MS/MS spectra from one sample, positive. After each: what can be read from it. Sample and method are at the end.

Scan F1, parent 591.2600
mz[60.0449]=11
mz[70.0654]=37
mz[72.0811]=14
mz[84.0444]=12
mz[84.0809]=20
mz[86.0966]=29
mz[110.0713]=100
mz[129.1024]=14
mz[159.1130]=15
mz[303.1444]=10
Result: Ion formula probably C26H36N7O9+. The selected precursor is its M+1 isotope peak. Confidence 0.74. RT 134 s.

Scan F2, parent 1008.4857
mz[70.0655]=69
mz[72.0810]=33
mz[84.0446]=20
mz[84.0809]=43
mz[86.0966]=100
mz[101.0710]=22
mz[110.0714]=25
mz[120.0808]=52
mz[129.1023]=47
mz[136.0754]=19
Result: Fragments with one fitting formula: 129.1023 C6H13N2O+, 120.0808 C8H10N+, 110.0714 C5H8N3+, 101.0710 C4H9N2O+, 86.0966 C5H12N+, 84.0809 C5H10N+, 84.0446 C4H6NO+, 72.0810 C4H10N+, 70.0655 C4H8N+. Commonly read as 120.0808 (phenylalanine immonium), 110.0714 (histidine immonium), 86.0966 (leucine or isoleucine immonium), though other structures fit. Formula: undetermined. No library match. RT 257 s.

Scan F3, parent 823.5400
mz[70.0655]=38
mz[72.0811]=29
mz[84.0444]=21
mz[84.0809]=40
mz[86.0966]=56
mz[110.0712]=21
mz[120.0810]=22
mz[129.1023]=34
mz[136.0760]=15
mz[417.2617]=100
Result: Fragments with one fitting formula: 136.0760 C8H10NO+, 129.1023 C6H13N2O+, 120.0810 C8H10N+, 110.0712 C5H8N3+, 86.0966 C5H12N+, 84.0809 C5H10N+, 84.0444 C4H6NO+, 72.0811 C4H10N+, 70.0655 C4H8N+. Commonly read as 136.0760 (tyrosine immonium), 120.0810 (phenylalanine immonium), 110.0712 (histidine immonium), though other structures fit. Formula: undetermined. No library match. RT 274 s.

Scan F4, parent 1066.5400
mz[70.0655]=74 C4H8N+
mz[72.0811]=51 C4H10N+
mz[84.0445]=28 C4H6NO+
mz[84.0809]=55 C5H10N+
mz[86.0966]=100 C5H12N+
mz[110.0714]=31 C5H8N3+
mz[120.0811]=35 C8H10N+
mz[129.1025]=60 C6H13N2O+
mz[136.0755]=27 C8H10NO+
mz[544.2653]=47
Result: Ion formula probably C59H72N9O10+. Confidence 0.55. RT 285 s.

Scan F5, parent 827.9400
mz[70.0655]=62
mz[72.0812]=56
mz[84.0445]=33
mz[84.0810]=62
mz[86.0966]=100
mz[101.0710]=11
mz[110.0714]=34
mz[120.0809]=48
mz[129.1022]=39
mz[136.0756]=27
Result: Fragments with one fitting formula: 136.0756 C8H10NO+, 129.1022 C6H13N2O+, 120.0809 C8H10N+, 110.0714 C5H8N3+, 101.0710 C4H9N2O+, 86.0966 C5H12N+, 84.0810 C5H10N+, 84.0445 C4H6NO+, 72.0812 C4H10N+, 70.0655 C4H8N+. Commonly read as 136.0756 (tyrosine immonium), 120.0809 (phenylalanine immonium), 110.0714 (histidine immonium), though other structures fit. Formula: undetermined. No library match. RT 286 s.

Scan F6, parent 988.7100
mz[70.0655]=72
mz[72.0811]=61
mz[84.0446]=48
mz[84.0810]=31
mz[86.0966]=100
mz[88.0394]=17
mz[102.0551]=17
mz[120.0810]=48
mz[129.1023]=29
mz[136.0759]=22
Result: Fragments with one fitting formula: 136.0759 C8H10NO+, 129.1023 C6H13N2O+, 120.0810 C8H10N+, 102.0551 C4H8NO2+, 88.0394 C3H6NO2+, 86.0966 C5H12N+, 84.0810 C5H10N+, 84.0446 C4H6NO+, 72.0811 C4H10N+, 70.0655 C4H8N+. Commonly read as 136.0759 (tyrosine immonium), 120.0810 (phenylalanine immonium), 86.0966 (leucine or isoleucine immonium), though other structures fit. Formula: undetermined. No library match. RT 291 s.

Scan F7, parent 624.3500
mz[70.0655]=100 C4H8N+
mz[81.0700]=12 C6H9+
mz[86.0965]=26 C5H12N+
mz[110.0713]=14
mz[120.0807]=13 C8H10N+
mz[157.0974]=20
mz[167.0817]=10
mz[185.0924]=17
mz[299.1349]=11
mz[306.1120]=23 C19H16NO3+
Result: Ion formula probably C34H51NNaO8+. This ion alone may not settle the call. Confidence 0.51. RT 303 s.

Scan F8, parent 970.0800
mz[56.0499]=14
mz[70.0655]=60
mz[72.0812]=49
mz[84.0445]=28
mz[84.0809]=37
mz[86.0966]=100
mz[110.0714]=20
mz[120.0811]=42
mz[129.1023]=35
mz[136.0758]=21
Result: Fragments with one fitting formula: 136.0758 C8H10NO+, 129.1023 C6H13N2O+, 120.0811 C8H10N+, 110.0714 C5H8N3+, 86.0966 C5H12N+, 84.0809 C5H10N+, 84.0445 C4H6NO+, 72.0812 C4H10N+, 70.0655 C4H8N+, 56.0499 C3H6N+. Commonly read as 136.0758 (tyrosine immonium), 120.0811 (phenylalanine immonium), 110.0714 (histidine immonium), though other structures fit. Formula: undetermined. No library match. RT 305 s.

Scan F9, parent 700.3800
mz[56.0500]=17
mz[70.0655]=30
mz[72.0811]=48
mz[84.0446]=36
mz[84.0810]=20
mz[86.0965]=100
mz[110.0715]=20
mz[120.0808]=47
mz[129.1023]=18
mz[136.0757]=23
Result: Fragments with one fitting formula: 136.0757 C8H10NO+, 129.1023 C6H13N2O+, 120.0808 C8H10N+, 110.0715 C5H8N3+, 86.0965 C5H12N+, 84.0810 C5H10N+, 84.0446 C4H6NO+, 72.0811 C4H10N+, 70.0655 C4H8N+, 56.0500 C3H6N+. Commonly read as 136.0757 (tyrosine immonium), 120.0808 (phenylalanine immonium), 110.0715 (histidine immonium), though other structures fit. Candidate ion formulas, none certain: C37H54N3O10+, score 0.09. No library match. RT 309 s.

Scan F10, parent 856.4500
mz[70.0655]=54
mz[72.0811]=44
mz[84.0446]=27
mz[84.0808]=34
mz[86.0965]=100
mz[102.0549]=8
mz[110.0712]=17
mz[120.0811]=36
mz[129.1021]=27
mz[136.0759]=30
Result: Fragments with one fitting formula: 136.0759 C8H10NO+, 129.1021 C6H13N2O+, 120.0811 C8H10N+, 110.0712 C5H8N3+, 102.0549 C4H8NO2+, 86.0965 C5H12N+, 84.0808 C5H10N+, 84.0446 C4H6NO+, 72.0811 C4H10N+, 70.0655 C4H8N+. Commonly read as 136.0759 (tyrosine immonium), 120.0811 (phenylalanine immonium), 110.0712 (histidine immonium), though other structures fit. Formula: undetermined. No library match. RT 326 s.

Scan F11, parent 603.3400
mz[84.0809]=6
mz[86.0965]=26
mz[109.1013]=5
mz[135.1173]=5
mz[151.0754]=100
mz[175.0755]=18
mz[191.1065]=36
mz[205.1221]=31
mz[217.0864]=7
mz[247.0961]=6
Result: Fragments with one fitting formula: 135.1173 C10H15+, 109.1013 C8H13+, 86.0965 C5H12N+, 84.0809 C5H10N+. Commonly read as 86.0965 (leucine or isoleucine immonium), though other structures fit. Formula: undetermined. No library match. RT 338 s.

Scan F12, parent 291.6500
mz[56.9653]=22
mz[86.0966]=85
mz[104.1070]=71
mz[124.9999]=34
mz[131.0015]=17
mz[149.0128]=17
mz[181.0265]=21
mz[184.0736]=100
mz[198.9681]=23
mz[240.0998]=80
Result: Fragments with one fitting formula: 86.0966 C5H12N+. Formula: undetermined. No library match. RT 356 s.

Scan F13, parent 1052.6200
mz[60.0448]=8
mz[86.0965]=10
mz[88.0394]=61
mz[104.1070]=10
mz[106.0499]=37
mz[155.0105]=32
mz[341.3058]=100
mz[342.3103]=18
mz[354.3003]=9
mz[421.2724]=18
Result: Ion formula probably C48H97N2O18P2+. The selected precursor is its M+1 isotope peak. Confidence 0.89. RT 414 s.

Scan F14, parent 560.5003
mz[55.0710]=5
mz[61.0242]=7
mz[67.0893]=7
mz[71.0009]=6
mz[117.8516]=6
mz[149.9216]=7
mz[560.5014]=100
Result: Composition C34H67NNaO3+; not identified further. This ion alone may not settle the call. RT 621 s.

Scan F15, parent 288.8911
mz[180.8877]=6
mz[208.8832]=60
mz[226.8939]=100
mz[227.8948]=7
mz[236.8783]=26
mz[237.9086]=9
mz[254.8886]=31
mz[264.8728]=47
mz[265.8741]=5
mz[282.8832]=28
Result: Reads as inorganic or metal-containing ion. Confidence 0.80. RT 729 s.

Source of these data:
Organism: Mus musculus
Mass spectrometer: Q Exactive
Preparation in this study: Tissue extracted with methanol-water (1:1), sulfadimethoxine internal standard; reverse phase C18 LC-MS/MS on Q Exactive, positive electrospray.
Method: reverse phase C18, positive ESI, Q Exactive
Extract: methanol-water (1:1)
Material: ileum
Data set: ABX 3D Mouse Plates 1-16
